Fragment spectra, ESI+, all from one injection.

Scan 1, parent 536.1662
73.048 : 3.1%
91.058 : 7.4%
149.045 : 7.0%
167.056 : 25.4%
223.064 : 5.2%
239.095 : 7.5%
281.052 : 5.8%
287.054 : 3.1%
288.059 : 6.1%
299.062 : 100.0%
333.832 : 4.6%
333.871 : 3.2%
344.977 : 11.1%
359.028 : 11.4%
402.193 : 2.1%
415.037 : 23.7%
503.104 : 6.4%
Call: Reads as siloxane background ion. (p = 0.95). Retention 279 s.

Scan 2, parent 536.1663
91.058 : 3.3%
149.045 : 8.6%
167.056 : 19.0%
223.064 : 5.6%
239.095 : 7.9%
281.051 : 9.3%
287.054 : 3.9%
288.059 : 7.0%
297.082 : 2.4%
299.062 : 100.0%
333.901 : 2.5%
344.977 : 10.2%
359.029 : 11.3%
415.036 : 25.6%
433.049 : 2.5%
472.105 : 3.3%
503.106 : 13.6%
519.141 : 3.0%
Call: Reads as siloxane background ion. (p = 0.95). Retention 281 s.

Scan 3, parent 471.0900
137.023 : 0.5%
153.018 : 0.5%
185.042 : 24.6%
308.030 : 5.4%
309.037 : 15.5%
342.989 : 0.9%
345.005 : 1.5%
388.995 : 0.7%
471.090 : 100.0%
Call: [M+Na]+ of C21H20O11; probably Kaempferol-3-O-glucoside, O=c1c(OC2OC(CO)C(O)C(O)C2O)c(-c2ccc(O)cc2)oc2cc(O)cc(O)c12 or a near isomer. Class: Flavonoids. (p = 0.81). Retention 282 s.
Peaks: 185.042 C6H10NaO5+ | 308.030 C15H9NaO6+• | 309.037 C15H10NaO6+ | 471.090 C21H20NaO11+ (precursor)
Ranked candidates for C21H20O11 [M+Na]+: Kaempferol-3-O-glucoside, O=c1c(OC2OC(CO)C(O)C(O)C2O)c(-c2ccc(O)cc2)oc2cc(O)cc(O)c12 (0.81) | kaempferol 3-O-glucofuranoside, O=c1c(OC2OC(C(O)CO)C(O)C2O)c(-c2ccc(O)cc2)oc2cc(O)cc(O)c12 (0.04) | something else (0.15)

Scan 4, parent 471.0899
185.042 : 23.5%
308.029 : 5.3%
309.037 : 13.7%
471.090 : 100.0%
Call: [M+Na]+ of C21H20O11; probably Kaempferol-3-O-glucoside, O=c1c(OC2OC(CO)C(O)C(O)C2O)c(-c2ccc(O)cc2)oc2cc(O)cc(O)c12 or a near isomer. Class: Flavonoids. (p = 0.82). Retention 283 s.
Peaks: 185.042 C6H10NaO5+ | 308.029 C15H9NaO6+• | 309.037 C15H10NaO6+ | 471.090 C21H20NaO11+ (precursor)
Ranked candidates for C21H20O11 [M+Na]+: Kaempferol-3-O-glucoside, O=c1c(OC2OC(CO)C(O)C(O)C2O)c(-c2ccc(O)cc2)oc2cc(O)cc(O)c12 (0.82) | kaempferol 3-O-glucofuranoside, O=c1c(OC2OC(C(O)CO)C(O)C2O)c(-c2ccc(O)cc2)oc2cc(O)cc(O)c12 (0.04) | something else (0.14)

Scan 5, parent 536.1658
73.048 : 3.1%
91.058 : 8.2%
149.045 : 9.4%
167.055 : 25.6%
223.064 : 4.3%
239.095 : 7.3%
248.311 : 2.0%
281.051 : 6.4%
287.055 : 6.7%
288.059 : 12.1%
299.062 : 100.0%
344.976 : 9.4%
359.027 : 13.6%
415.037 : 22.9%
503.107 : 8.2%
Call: Reads as siloxane background ion. (p = 0.95). Retention 286 s.

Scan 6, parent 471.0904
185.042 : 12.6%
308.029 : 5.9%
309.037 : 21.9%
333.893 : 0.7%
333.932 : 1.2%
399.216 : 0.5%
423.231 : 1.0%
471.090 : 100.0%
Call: [M+Na]+ of C21H20O11; probably Kaempferol-3-O-glucoside, O=c1c(OC2OC(CO)C(O)C(O)C2O)c(-c2ccc(O)cc2)oc2cc(O)cc(O)c12 or a near isomer. Class: Flavonoids. (p = 0.82). Retention 286 s.
Peaks: 185.042 C6H10NaO5+ | 308.029 C15H9NaO6+• | 309.037 C15H10NaO6+ | 471.090 C21H20NaO11+ (precursor)
Ranked candidates for C21H20O11 [M+Na]+: Kaempferol-3-O-glucoside, O=c1c(OC2OC(CO)C(O)C(O)C2O)c(-c2ccc(O)cc2)oc2cc(O)cc(O)c12 (0.82) | kaempferol 3-O-glucofuranoside, O=c1c(OC2OC(C(O)CO)C(O)C2O)c(-c2ccc(O)cc2)oc2cc(O)cc(O)c12 (0.04) | something else (0.14)

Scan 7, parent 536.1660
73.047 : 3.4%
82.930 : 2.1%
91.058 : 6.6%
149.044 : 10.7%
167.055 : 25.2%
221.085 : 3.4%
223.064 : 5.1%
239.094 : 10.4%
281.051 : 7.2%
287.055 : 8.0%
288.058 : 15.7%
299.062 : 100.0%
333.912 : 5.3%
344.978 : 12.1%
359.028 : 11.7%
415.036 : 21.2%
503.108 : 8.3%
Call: Reads as siloxane background ion. (p = 0.95). Retention 287 s.

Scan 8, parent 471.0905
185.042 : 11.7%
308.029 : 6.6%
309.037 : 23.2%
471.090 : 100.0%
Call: [M+Na]+ of C21H20O11; probably Kaempferol-3-O-glucoside, O=c1c(OC2OC(CO)C(O)C(O)C2O)c(-c2ccc(O)cc2)oc2cc(O)cc(O)c12 or a near isomer. Class: Flavonoids. (p = 0.82). Retention 287 s.
Peaks: 185.042 C6H10NaO5+ | 308.029 C15H9NaO6+• | 309.037 C15H10NaO6+ | 471.090 C21H20NaO11+ (precursor)
Ranked candidates for C21H20O11 [M+Na]+: Kaempferol-3-O-glucoside, O=c1c(OC2OC(CO)C(O)C(O)C2O)c(-c2ccc(O)cc2)oc2cc(O)cc(O)c12 (0.82) | kaempferol 3-O-glucofuranoside, O=c1c(OC2OC(C(O)CO)C(O)C2O)c(-c2ccc(O)cc2)oc2cc(O)cc(O)c12 (0.04) | something else (0.14)

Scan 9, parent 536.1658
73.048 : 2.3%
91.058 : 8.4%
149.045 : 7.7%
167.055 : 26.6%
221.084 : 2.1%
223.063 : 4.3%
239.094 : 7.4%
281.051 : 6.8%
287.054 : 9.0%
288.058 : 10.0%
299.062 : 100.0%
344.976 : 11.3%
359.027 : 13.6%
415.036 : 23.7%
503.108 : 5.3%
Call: Reads as siloxane background ion. (p = 0.95). Retention 288 s.

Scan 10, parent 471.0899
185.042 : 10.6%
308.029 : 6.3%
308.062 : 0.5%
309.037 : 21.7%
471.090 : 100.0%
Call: [M+Na]+ of C21H20O11; probably Kaempferol-3-O-glucoside, O=c1c(OC2OC(CO)C(O)C(O)C2O)c(-c2ccc(O)cc2)oc2cc(O)cc(O)c12 or a near isomer. Class: Flavonoids. (p = 0.82). Retention 288 s.
Peaks: 185.042 C6H10NaO5+ | 308.029 C15H9NaO6+• | 309.037 C15H10NaO6+ | 471.090 C21H20NaO11+ (precursor)
Ranked candidates for C21H20O11 [M+Na]+: Kaempferol-3-O-glucoside, O=c1c(OC2OC(CO)C(O)C(O)C2O)c(-c2ccc(O)cc2)oc2cc(O)cc(O)c12 (0.82) | kaempferol 3-O-glucofuranoside, O=c1c(OC2OC(C(O)CO)C(O)C2O)c(-c2ccc(O)cc2)oc2cc(O)cc(O)c12 (0.04) | something else (0.14)

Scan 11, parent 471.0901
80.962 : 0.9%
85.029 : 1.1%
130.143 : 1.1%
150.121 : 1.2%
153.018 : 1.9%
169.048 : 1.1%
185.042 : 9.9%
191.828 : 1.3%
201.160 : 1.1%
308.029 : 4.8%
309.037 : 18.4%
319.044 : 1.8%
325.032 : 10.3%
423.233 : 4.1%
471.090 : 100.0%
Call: [M+Na]+ of C21H20O11; probably quercitrin, CC1OC(Oc2c(-c3ccc(O)c(O)c3)oc3cc(O)cc(O)c3c2=O)C(O)C(O)C1O or a near isomer. Class: Flavonoids. (p = 0.76). Retention 289 s.
Peaks: 85.029 C4H5O2+ | 153.018 C7H5O4+ | 169.048 C6H10NaO4+ | 185.042 C6H10NaO5+ | 308.029 C15H9NaO6+• | 309.037 C15H10NaO6+ | 325.032 C15H10NaO7+ | 471.090 C21H20NaO11+ (precursor)
Ranked candidates for C21H20O11 [M+Na]+: Kaempferol-3-O-glucoside, O=c1c(OC2OC(CO)C(O)C(O)C2O)c(-c2ccc(O)cc2)oc2cc(O)cc(O)c12 (0.11) | quercitrin, CC1OC(Oc2c(-c3ccc(O)c(O)c3)oc3cc(O)cc(O)c3c2=O)C(O)C(O)C1O (0.04) | something else (0.85)

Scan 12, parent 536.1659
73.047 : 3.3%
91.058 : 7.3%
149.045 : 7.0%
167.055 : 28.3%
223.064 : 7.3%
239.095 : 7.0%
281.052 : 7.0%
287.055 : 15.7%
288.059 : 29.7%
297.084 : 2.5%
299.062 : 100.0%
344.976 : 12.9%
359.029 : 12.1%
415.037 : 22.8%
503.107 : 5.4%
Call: Reads as siloxane background ion. (p = 0.95). Retention 290 s.

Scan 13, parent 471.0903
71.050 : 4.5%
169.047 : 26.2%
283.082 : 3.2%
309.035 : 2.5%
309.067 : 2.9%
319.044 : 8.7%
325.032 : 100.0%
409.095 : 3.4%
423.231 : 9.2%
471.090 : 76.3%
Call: [M+Na]+ of C21H20O11; a weak lead is quercitrin, CC1OC(Oc2c(-c3ccc(O)c(O)c3)oc3cc(O)cc(O)c3c2=O)C(O)C(O)C1O or something close to it. Class: Flavonoids. (p = 0.60). Retention 291 s.
Peaks: 71.050 C4H7O+ | 169.047 C6H10NaO4+ | 325.032 C15H10NaO7+ | 471.090 C21H20NaO11+ (precursor)
Ranked candidates for C21H20O11 [M+Na]+: quercitrin, CC1OC(Oc2c(-c3ccc(O)c(O)c3)oc3cc(O)cc(O)c3c2=O)C(O)C(O)C1O (0.60) | quercetin 3-O-rhamnofuranoside, CC(O)C1OC(Oc2c(-c3ccc(O)c(O)c3)oc3cc(O)cc(O)c3c2=O)C(O)C1O (0.06) | something else (0.34)

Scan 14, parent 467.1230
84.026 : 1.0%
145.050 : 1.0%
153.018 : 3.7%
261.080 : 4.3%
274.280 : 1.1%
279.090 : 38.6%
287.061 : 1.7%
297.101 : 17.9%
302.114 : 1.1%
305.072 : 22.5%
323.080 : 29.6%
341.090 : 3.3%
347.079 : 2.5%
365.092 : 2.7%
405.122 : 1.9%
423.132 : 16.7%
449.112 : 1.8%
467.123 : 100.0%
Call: Precursor loses CO2 to 423.132, C6H10O5 to 305.072. Formula candidates: C18H29O10P2+ (score 0.55, explains 95%); C19H23N4O8S+ (score 0.37, explains 93%). The first would be C18H28O10P2 as [M+H]+. If C18H29O10P2+: main product ions: 449.112 C18H27O9P2+, 423.132 C17H29O8P2+, 405.122 C17H27O7P2+, 365.092 C14H23O7P2+, 347.079 C14H21O6P2+, 341.090 C12H23O7P2+, 323.080 C12H21O6P2+, 305.072 C12H19O5P2+, 297.101 C11H23O5P2+, 287.061 C12H17O4P2+, 279.090 C11H21O4P2+, 261.080 C11H19O3P2+, 153.018 C7H5O4+. Retention 292 s.

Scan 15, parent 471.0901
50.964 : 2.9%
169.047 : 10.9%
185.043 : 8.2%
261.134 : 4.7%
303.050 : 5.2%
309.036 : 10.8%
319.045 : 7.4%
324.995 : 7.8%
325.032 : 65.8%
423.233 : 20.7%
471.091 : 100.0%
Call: [M+Na]+ of C21H20O11; a weak lead is quercitrin, CC1OC(Oc2c(-c3ccc(O)c(O)c3)oc3cc(O)cc(O)c3c2=O)C(O)C(O)C1O or something close to it. Class: Flavonoids. (p = 0.61). Retention 292 s.
Peaks: 169.047 C6H10NaO4+ | 303.050 C15H11O7+ | 309.036 C15H10NaO6+ | 319.045 C15H11O8+ | 325.032 C15H10NaO7+ | 471.091 C21H20NaO11+ (precursor)
Ranked candidates for C21H20O11 [M+Na]+: quercitrin, CC1OC(Oc2c(-c3ccc(O)c(O)c3)oc3cc(O)cc(O)c3c2=O)C(O)C(O)C1O (0.61) | quercetin 3-O-rhamnofuranoside, CC(O)C1OC(Oc2c(-c3ccc(O)c(O)c3)oc3cc(O)cc(O)c3c2=O)C(O)C1O (0.05) | CC1OC(Oc2c(O)ccc3c(=O)c(O)c(-c4ccc(O)c(O)c4)oc23)C(O)C(O)C1O (0.03) | something else (0.31)

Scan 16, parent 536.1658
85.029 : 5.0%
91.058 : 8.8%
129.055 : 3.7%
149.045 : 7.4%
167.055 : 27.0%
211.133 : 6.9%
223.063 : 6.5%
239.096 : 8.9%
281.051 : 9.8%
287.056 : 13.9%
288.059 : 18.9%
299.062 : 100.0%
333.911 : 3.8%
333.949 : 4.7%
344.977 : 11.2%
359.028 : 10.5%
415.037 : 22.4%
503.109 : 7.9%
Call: Reads as siloxane background ion. (p = 0.95). Retention 292 s.

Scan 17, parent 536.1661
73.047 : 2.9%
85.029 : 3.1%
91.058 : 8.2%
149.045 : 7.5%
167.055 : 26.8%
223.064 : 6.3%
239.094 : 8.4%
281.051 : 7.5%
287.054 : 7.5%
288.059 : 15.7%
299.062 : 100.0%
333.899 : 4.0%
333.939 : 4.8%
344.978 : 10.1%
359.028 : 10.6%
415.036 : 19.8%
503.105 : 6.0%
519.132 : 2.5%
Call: Reads as siloxane background ion. (p = 0.95). Retention 293 s.

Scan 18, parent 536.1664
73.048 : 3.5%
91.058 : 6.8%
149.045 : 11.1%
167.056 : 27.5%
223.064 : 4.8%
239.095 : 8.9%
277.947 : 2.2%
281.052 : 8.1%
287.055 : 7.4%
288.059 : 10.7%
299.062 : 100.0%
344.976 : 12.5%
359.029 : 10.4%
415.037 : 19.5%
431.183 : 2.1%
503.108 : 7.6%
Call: Reads as siloxane background ion. (p = 0.95). Retention 294 s.

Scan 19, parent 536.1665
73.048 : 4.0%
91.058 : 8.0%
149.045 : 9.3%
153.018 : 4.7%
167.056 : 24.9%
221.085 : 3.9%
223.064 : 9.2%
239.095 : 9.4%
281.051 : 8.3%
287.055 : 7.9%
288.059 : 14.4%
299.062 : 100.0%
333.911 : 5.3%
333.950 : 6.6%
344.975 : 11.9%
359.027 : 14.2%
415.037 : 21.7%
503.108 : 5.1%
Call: Reads as siloxane background ion. (p = 0.95). Retention 295 s.

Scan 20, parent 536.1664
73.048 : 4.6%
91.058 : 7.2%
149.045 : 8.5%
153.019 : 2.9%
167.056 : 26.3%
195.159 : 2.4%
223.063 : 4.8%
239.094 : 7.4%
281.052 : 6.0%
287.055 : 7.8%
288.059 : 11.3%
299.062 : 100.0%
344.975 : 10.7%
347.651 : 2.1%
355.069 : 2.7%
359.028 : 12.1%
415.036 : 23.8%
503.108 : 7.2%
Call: Reads as siloxane background ion. (p = 0.95). Retention 296 s.

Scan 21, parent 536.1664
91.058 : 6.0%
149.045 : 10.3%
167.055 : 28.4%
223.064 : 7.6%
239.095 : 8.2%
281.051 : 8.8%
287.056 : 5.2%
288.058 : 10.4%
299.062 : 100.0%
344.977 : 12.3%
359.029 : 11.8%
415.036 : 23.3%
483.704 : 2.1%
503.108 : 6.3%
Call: Reads as siloxane background ion. (p = 0.95). Retention 296 s.

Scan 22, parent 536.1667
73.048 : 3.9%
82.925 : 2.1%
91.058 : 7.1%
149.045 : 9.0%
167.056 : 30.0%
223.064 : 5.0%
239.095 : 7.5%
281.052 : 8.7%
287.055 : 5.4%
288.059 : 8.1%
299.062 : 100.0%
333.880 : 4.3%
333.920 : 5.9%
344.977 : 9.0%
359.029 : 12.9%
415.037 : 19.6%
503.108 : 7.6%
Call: Reads as siloxane background ion. (p = 0.95). Retention 297 s.

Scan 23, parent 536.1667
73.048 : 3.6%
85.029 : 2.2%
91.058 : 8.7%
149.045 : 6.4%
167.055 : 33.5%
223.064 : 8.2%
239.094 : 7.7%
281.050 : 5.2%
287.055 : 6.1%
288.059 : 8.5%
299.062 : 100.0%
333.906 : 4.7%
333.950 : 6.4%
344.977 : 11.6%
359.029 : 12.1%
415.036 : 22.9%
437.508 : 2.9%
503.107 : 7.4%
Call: Reads as siloxane background ion. (p = 0.95). Retention 298 s.

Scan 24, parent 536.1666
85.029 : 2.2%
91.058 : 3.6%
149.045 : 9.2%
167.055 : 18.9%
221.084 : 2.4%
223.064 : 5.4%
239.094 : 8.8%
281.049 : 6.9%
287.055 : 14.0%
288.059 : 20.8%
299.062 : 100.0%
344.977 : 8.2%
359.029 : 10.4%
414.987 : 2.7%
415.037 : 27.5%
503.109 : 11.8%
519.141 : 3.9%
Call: Reads as siloxane background ion. (p = 0.95). Retention 300 s.

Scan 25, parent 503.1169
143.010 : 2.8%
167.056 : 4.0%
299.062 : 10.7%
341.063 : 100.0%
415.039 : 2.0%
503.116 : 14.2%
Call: Likely formula C22H24O12 ([M+Na]+, ion C22H24NaO12+). (p = 0.75). Retention 301 s.
Peaks: 167.056 C5H11O6+ | 299.062 C9H15O11+ | 341.063 C16H14NaO7+ | 503.116 C22H24NaO12+ (precursor)
Ranked candidates for C22H24O12 [M+Na]+: COc1c(OC2OC(CO)C(O)C(O)C2O)cc2c(c1O)C(=O)CC(c1ccc(O)c(O)c1)O2 (0.13) | COc1cc(C2=C(OC3OC(CO)C(O)C(O)C3O)C=C3C(O)=CC(O)=CC3O2)cc(O)c1O (0.03) | something else (0.84)

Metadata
Species: Rhus copallinum
Mass spectrometer: Orbitrap Fusion
Study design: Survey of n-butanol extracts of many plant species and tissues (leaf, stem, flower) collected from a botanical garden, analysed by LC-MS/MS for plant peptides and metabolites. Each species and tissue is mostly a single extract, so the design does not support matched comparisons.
Setting: botanical garden, adult live plants
Material: flower
Data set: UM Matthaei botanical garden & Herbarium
Tags: Plant peptides
